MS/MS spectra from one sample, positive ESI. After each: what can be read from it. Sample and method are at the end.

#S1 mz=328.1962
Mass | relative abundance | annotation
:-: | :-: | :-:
89.0597 | 100 | C4H9O2+
133.0860 | 52 | C6H13O3+
73.0287 | 51 | C3H5O2+
283.1747 | 25 | C12H27O7+
80.9481 | 23 | 
177.1122 | 15 | C8H17O4+
82.9450 | 12 | 
311.1699 | 4 | C13H27O8+
87.0440 | 3 | 
195.1226 | 3 | 
98.9842 | 2 | 
286.2255 | 2 | 
95.0852 | 2 | 
131.0701 | 2 | 
Likely O=COCCOCCOCCOCCOCCOCCO (C13H26O8, [M+NH4]+). Estimated probability 0.75. Observed at 5.5 min.
Candidates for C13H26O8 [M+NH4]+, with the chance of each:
O=COCCOCCOCCOCCOCCOCCO: 0.75
not listed: 0.25

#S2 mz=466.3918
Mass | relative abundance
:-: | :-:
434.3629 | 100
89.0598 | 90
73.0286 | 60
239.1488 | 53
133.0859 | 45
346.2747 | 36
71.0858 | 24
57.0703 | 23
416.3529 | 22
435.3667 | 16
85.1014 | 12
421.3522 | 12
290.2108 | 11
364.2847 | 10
Low-mass fragments fit 133.0859 C6H13O3+, 89.0598 C4H9O2+, 85.1014 C6H13+, 73.0286 C3H5O2+, 71.0858 C5H11+, 57.0703 C4H9+. Formula: undetermined. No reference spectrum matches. Observed at 5.6 min.

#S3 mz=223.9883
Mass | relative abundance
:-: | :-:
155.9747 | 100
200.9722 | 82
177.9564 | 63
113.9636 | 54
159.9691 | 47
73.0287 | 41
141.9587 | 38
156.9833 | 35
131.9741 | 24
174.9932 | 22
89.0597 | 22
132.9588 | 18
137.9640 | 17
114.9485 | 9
Likely inorganic or metal-containing ion. Estimated probability 0.80. Observed at 5.6 min.

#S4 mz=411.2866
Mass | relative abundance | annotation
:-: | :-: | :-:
112.9998 | 100 | CH6O4P+
75.0443 | 41 | C3H7O2+
71.0858 | 18 | C5H11+
57.0703 | 18 | C4H9+
85.1013 | 12 | C6H13+
57.0339 | 8 | C3H5O+
80.9479 | 7 | 
299.2949 | 4 | C19H39O2+
169.0263 | 3 | 
97.1012 | 3 | 
69.0703 | 3 | 
132.1018 | 3 | 
216.9238 | 1 | 
90.9768 | 1 | 
[M+H]+ of C20H43O6P; a weak lead is mlpa(O-16:0), CCCCCCCCCCCCCCCCOCC(O)COP(=O)(O)OC or something close to it. Estimated probability 0.64. Observed at 5.6 min.
Candidates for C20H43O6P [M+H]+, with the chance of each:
mlpa(O-16:0), CCCCCCCCCCCCCCCCOCC(O)COP(=O)(O)OC: 0.64
not listed: 0.36

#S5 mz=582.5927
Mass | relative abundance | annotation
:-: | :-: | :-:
282.2783 | 100 | C18H36NO+
281.2945 | 36 | C18H37N2+
299.3052 | 26 | C18H39N2O+
537.5360 | 21 | C34H69N2O2+
283.2852 | 8 | 
538.5389 | 2 | 
80.9481 | 2 | 
109.1006 | 1 | 
545.6257 | 1 | 
411.8589 | 1 | 
110.8931 | 1 | 
[M+NH4]+ of C36H72N2O2; a weak lead is N-[2-(hexadecanoylamino)ethyl]octadecanamide, CCCCCCCCCCCCCCCCCC(=O)NCCNC(=O)CCCCCCCCCCCCCCC or something close to it. Estimated probability 0.52. Observed at 5.6 min.
Candidates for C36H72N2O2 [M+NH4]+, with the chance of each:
N-[2-(hexadecanoylamino)ethyl]octadecanamide, CCCCCCCCCCCCCCCCCC(=O)NCCNC(=O)CCCCCCCCCCCCCCC: 0.52
not listed: 0.48

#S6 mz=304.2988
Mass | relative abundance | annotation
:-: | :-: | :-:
304.2991 | 100 | precursor
91.0543 | 49 | C7H7+
101.0710 | 43 | 
212.2378 | 24 | C14H30N+
90.9769 | 17 | 
58.0655 | 16 | C3H8N+
59.0608 | 13 | 
113.0600 | 5 | 
80.9481 | 4 | 
162.0423 | 4 | 
64.9777 | 3 | 
82.9450 | 2 | 
174.0948 | 2 | 
68.9790 | 2 | 
[M]+ of C21H38N; probably Benzododecinium, CCCCCCCCCCCC[N+](C)(C)Cc1ccccc1 or a near isomer. Estimated probability 0.72. Observed at 5.6 min.
Candidates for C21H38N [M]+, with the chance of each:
Benzododecinium, CCCCCCCCCCCC[N+](C)(C)Cc1ccccc1: 0.72
not listed: 0.28

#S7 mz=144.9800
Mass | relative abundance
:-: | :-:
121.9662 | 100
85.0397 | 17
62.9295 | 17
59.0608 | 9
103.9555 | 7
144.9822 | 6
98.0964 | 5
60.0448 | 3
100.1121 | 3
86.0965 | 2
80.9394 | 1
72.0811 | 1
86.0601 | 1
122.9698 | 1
Likely inorganic or metal-containing ion. A better scan would help confirm this. Estimated probability 0.78. Observed at 5.6 min.

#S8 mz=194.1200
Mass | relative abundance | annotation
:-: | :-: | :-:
194.1173 | 100 | precursor
135.0441 | 54 | C8H7O2+
58.0656 | 17 | C3H8N+
89.0597 | 12 | 
133.0861 | 3 | 
107.0490 | 2 | C7H7O+
152.1181 | 2 | 
135.0911 | 2 | 
135.1167 | 2 | 
136.0868 | 2 | 
151.0972 | 1 | 
152.0815 | 1 | 
87.0442 | 1 | 
136.0473 | 1 | 
C11H16NO2+; most likely C11H15NO2 as [M+H]+. No structure assigned. Estimated probability 0.89. Observed at 5.6 min.

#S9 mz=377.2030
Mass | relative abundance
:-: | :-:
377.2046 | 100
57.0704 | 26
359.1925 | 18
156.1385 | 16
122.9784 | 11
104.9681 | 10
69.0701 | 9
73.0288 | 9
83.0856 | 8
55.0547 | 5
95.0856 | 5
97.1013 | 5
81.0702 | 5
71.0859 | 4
Losses from the precursor: H2O to 359.1925. Low-mass fragments fit 156.1385 C9H18NO+, 97.1013 C7H13+, 95.0856 C7H11+, 83.0856 C6H11+, 81.0702 C6H9+, 73.0288 C3H5O2+, 71.0859 C5H11+, 69.0701 C5H9+, 57.0704 C4H9+, 55.0547 C4H7+. Candidate ion formulas, none certain: C15H29N4O7+ 0.28. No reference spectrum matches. Observed at 5.6 min.

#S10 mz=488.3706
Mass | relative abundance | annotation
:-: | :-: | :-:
488.3712 | 100 | precursor
273.2051 | 27 | C15H29O4+
73.0287 | 27 | C3H5O2+
89.0597 | 16 | 
216.1360 | 15 | 
90.9764 | 15 | 
80.9477 | 15 | 
133.0862 | 5 | 
64.9779 | 5 | 
82.9451 | 4 | 
162.8666 | 3 | 
257.9290 | 3 | 
177.1119 | 3 | 
226.9529 | 3 | 
Tentative composition C30H50NO4+. A better scan would help confirm this. Estimated probability 0.77. Observed at 5.6 min.

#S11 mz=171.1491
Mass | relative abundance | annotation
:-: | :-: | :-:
171.1492 | 100 | precursor
130.0612 | 94 | 
89.0710 | 81 | C3H9N2O+
72.0446 | 51 | C3H6NO+
100.1120 | 32 | C6H14N+
83.0856 | 17 | C6H11+
72.0811 | 12 | C4H10N+
59.0608 | 7 | C2H7N2+
112.0757 | 6 | C6H10NO+
111.0917 | 5 | C6H11N2+
111.0554 | 4 | 
55.0548 | 3 | 
113.0709 | 3 | 
130.0865 | 3 | 
C9H19N2O+; most likely C9H18N2O as [M+H]+. No structure assigned. Estimated probability 0.91. Observed at 5.6 min.

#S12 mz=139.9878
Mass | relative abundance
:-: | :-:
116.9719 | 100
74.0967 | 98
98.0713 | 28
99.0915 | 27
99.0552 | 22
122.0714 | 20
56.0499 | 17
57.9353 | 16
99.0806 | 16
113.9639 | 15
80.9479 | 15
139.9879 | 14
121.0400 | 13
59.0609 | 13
Reads as nickel adduct ion (NiC4H6N2+). Estimated probability 0.60. Observed at 5.7 min.

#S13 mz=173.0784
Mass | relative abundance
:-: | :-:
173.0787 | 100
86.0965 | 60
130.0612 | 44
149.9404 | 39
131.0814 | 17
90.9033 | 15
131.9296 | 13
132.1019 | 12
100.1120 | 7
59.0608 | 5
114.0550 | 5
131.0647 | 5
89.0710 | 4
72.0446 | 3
Low-mass fragments fit 131.0814 C5H11N2O2+, 114.0550 C5H8NO2+. Formula: undetermined. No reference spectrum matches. Observed at 5.7 min.

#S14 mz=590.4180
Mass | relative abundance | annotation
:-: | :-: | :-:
449.3981 | 100 | C29H53O3+
129.0546 | 59 | C6H9O3+
357.3513 | 39 | C26H45+
81.0702 | 38 | C6H9+
95.0854 | 34 | C7H11+
133.1012 | 25 | C10H13+
67.0547 | 22 | C5H7+
121.1012 | 22 | C9H13+
80.9479 | 20 | 
69.0702 | 19 | C5H9+
83.0855 | 18 | C6H11+
119.0856 | 11 | C9H11+
109.1013 | 10 | C8H13+
450.4005 | 9 | 
Tentative composition C31H61NO7P+. Estimated probability 0.90. Observed at 5.7 min.

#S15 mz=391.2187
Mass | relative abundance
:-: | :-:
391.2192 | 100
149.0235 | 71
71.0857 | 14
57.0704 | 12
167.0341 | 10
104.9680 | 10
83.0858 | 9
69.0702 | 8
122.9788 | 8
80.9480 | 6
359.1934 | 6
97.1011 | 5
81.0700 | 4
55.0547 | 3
Low-mass fragments fit 97.1011 C7H13+, 83.0858 C6H11+, 81.0700 C6H9+, 71.0857 C5H11+, 69.0702 C5H9+, 57.0704 C4H9+. Formula: undetermined. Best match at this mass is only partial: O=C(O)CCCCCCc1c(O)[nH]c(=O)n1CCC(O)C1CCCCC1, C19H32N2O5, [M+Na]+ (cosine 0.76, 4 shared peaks). Observed at 5.7 min.

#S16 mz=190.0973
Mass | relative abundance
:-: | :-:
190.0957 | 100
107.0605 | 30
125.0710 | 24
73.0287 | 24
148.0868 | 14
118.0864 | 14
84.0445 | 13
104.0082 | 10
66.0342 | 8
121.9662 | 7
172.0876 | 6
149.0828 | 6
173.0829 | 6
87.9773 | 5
Losses from the precursor: H2O to 172.0876, C2H2O to 148.0868. Low-mass fragments fit 148.0868 C8H10N3+, 107.0605 C6H7N2+, 84.0445 C4H6NO+, 66.0342 C4H4N+. Formula: undetermined. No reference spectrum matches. Observed at 5.7 min.

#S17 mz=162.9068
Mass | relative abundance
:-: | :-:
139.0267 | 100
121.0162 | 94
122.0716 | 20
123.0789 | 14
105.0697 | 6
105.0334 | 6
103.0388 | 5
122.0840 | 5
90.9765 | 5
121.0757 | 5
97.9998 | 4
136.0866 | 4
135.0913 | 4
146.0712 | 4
Formula: undetermined. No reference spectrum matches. Observed at 5.7 min.

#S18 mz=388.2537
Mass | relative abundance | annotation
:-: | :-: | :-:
89.0598 | 100 | C4H9O2+
133.0859 | 62 | C6H13O3+
80.9480 | 19 | 
371.2280 | 18 | C16H35O9+
177.1122 | 16 | C8H17O4+
184.8891 | 11 | 
87.0444 | 6 | C4H7O2+
82.9450 | 2 | 
252.8750 | 2 | 
107.0698 | 2 | 
288.8388 | 2 | 
352.1661 | 2 | 
372.2280 | 2 | 
202.0759 | 2 | 
Likely Octaethylene glycol, OCCOCCOCCOCCOCCOCCOCCOCCO (C16H34O9, [M+NH4]+). Estimated probability 0.77. Observed at 5.7 min.
Candidates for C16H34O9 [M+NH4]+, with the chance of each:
Octaethylene glycol, OCCOCCOCCOCCOCCOCCOCCOCCO: 0.77
not listed: 0.23

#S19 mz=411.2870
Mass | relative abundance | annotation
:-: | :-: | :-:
112.9998 | 100 | CH6O4P+
75.0443 | 39 | C3H7O2+
80.9480 | 17 | 
57.0704 | 16 | C4H9+
71.0857 | 16 | C5H11+
85.1014 | 9 | C6H13+
57.0339 | 8 | C3H5O+
156.1384 | 8 | 
90.9765 | 3 | 
69.0702 | 3 | 
282.2799 | 3 | 
83.0858 | 2 | 
82.9454 | 2 | 
109.1015 | 2 | 
[M+H]+ of C20H43O6P; a weak lead is mlpa(O-16:0), CCCCCCCCCCCCCCCCOCC(O)COP(=O)(O)OC or something close to it. Estimated probability 0.63. Observed at 5.8 min.
Candidates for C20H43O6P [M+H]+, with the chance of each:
mlpa(O-16:0), CCCCCCCCCCCCCCCCOCC(O)COP(=O)(O)OC: 0.63
not listed: 0.37

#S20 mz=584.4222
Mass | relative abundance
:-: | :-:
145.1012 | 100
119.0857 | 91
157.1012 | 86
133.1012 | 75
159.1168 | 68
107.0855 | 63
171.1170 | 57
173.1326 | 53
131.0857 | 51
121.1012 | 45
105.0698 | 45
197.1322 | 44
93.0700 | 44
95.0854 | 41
Low-mass fragments fit 173.1326 C13H17+, 171.1170 C13H15+, 159.1168 C12H15+, 157.1012 C12H13+, 145.1012 C11H13+, 133.1012 C10H13+, 131.0857 C10H11+, 121.1012 C9H13+, 119.0857 C9H11+, 107.0855 C8H11+, 105.0698 C8H9+, 95.0854 C7H11+, 93.0700 C7H9+. Candidate ion formulas, none certain: C36H59NO3P+ 0.10. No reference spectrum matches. Observed at 5.8 min.

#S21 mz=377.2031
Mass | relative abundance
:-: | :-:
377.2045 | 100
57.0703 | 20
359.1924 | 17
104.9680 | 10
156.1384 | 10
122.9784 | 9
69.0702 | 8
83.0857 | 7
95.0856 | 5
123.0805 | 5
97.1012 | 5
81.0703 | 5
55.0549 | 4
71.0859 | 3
Losses from the precursor: H2O to 359.1924. Low-mass fragments fit 156.1384 C9H18NO+, 123.0805 C8H11O+, 97.1012 C7H13+, 95.0856 C7H11+, 83.0857 C6H11+, 81.0703 C6H9+, 71.0859 C5H11+, 69.0702 C5H9+, 57.0703 C4H9+, 55.0549 C4H7+. Formula: undetermined. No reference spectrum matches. Observed at 5.8 min.

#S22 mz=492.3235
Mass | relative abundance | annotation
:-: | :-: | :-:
363.1733 | 100 | C20H28O4P+
419.2344 | 47 | C24H36O4P+
307.1080 | 42 | C16H20O4P+
251.0466 | 33 | C12H12O4P+
80.9480 | 25 | 
475.2975 | 8 | C28H44O4P+
364.1786 | 7 | 
57.0704 | 6 | C4H9+
414.6974 | 6 | 
202.9617 | 6 | 
116.9921 | 5 | 
174.0969 | 5 | 
[M+NH4]+ of C28H43O4P; best candidate, uncertain: bis(2,4-ditert-butylphenyl) hydrogen phosphate, CC(C)(C)c1ccc(OP(=O)(O)Oc2ccc(C(C)(C)C)cc2C(C)(C)C)c(C(C)(C)C)c1. Estimated probability 0.63. Observed at 5.8 min.
Candidates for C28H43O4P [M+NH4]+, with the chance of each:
bis(2,4-ditert-butylphenyl) hydrogen phosphate, CC(C)(C)c1ccc(OP(=O)(O)Oc2ccc(C(C)(C)C)cc2C(C)(C)C)c(C(C)(C)C)c1: 0.63
bis(2,6-ditert-butylphenyl) hydrogen phosphate, CC(C)(C)c1cccc(C(C)(C)C)c1OP(=O)(O)Oc1c(C(C)(C)C)cccc1C(C)(C)C: 0.04
bis(3,5-ditert-butylphenyl) hydrogen phosphate, CC(C)(C)c1cc(OP(=O)(O)Oc2cc(C(C)(C)C)cc(C(C)(C)C)c2)cc(C(C)(C)C)c1: 0.03
not listed: 0.30

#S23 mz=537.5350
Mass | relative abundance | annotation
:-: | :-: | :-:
282.2784 | 100 | C18H36NO+
281.2945 | 27 | C18H37N2+
299.3050 | 24 | C18H39N2O+
537.5391 | 7 | precursor
283.2824 | 6 | 
80.9480 | 4 | 
254.2445 | 1 | 
91.0575 | 1 | 
82.9449 | 1 | 
[M+H]+ of C34H68N2O2; a weak lead is N-[2-(hexadecanoylamino)ethyl]hexadecanamide, CCCCCCCCCCCCCCCC(=O)NCCNC(=O)CCCCCCCCCCCCCCC or something close to it. Estimated probability 0.68. Observed at 5.8 min.
Candidates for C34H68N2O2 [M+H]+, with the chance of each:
N-[2-(hexadecanoylamino)ethyl]hexadecanamide, CCCCCCCCCCCCCCCC(=O)NCCNC(=O)CCCCCCCCCCCCCCC: 0.68
not listed: 0.32

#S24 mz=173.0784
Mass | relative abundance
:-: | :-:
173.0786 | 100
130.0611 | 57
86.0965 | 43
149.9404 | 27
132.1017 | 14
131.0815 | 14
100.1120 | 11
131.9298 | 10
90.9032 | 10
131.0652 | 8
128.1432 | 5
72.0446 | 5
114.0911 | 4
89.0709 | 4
Low-mass fragments fit 131.0815 C5H11N2O2+. Formula: undetermined. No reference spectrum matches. Observed at 5.9 min.

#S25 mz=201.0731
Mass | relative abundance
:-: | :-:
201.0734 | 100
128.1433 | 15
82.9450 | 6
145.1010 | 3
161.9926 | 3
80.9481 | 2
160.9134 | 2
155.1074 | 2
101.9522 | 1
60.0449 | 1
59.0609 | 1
Likely inorganic or metal-containing ion. A better scan would help confirm this. Estimated probability 0.78. Observed at 5.9 min.

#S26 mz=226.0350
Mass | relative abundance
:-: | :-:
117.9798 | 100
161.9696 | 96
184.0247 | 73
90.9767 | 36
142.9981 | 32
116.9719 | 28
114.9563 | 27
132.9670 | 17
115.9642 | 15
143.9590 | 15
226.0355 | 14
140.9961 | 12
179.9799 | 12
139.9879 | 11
Likely inorganic or metal-containing ion. A better scan would help confirm this. Estimated probability 0.78. Observed at 5.9 min.

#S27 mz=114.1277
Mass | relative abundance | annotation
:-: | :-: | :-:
58.0656 | 100 | C3H8N+
73.0763 | 42 | 
72.0810 | 29 | C4H10N+
114.1277 | 26 | precursor
59.0608 | 16 | 
56.0500 | 11 | C3H6N+
71.0858 | 11 | C5H11+
71.0293 | 10 | 
74.0603 | 6 | 
67.0294 | 5 | 
96.0809 | 5 | 
55.0547 | 4 | C4H7+
72.0447 | 4 | 
70.0655 | 4 | 
C7H16N+; most likely C7H15N as [M+H]+. No structure assigned. Estimated probability 0.73. Observed at 5.9 min.
Candidates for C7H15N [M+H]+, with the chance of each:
N-ethenyl-3-methylbutan-1-amine, C=CNCCC(C)C: 0.06
1-(3-methylbutyl)aziridine, CC(C)CCN1CC1: 0.05
not listed: 0.89

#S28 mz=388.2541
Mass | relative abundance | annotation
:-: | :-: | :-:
89.0597 | 100 | C4H9O2+
133.0859 | 66 | C6H13O3+
371.2280 | 21 | C16H35O9+
80.9481 | 20 | 
177.1122 | 17 | C8H17O4+
184.8882 | 3 | 
87.0442 | 3 | 
107.9667 | 2 | 
107.0703 | 2 | 
114.0393 | 2 | 
90.9870 | 2 | 
202.7782 | 2 | 
Likely Octaethylene glycol, OCCOCCOCCOCCOCCOCCOCCOCCO (C16H34O9, [M+NH4]+). Likely class: Organooxygen compounds. Estimated probability 0.77. Observed at 5.9 min.
Candidates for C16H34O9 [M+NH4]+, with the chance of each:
Octaethylene glycol, OCCOCCOCCOCCOCCOCCOCCOCCO: 0.77
not listed: 0.23

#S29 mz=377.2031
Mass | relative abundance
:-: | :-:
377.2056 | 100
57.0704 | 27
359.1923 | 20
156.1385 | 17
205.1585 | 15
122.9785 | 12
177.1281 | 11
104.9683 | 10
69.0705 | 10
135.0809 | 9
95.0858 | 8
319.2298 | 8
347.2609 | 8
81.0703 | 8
Losses from the precursor: H2O to 359.1923. Low-mass fragments fit 156.1385 C9H18NO+, 135.0809 C9H11O+, 95.0858 C7H11+, 81.0703 C6H9+, 69.0705 C5H9+, 57.0704 C4H9+. Candidate ion formulas, none certain: C15H29N4O7+ 0.13. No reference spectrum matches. Observed at 6.0 min.

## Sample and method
Source given for the study: environmental samples
Instrument: Q Exactive
Study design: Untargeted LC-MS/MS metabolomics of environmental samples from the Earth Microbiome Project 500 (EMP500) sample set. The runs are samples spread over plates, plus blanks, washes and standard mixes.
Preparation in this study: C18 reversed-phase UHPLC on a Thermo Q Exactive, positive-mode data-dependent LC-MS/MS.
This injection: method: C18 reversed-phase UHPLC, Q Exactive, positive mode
Project: EMP 500 Metabolomics
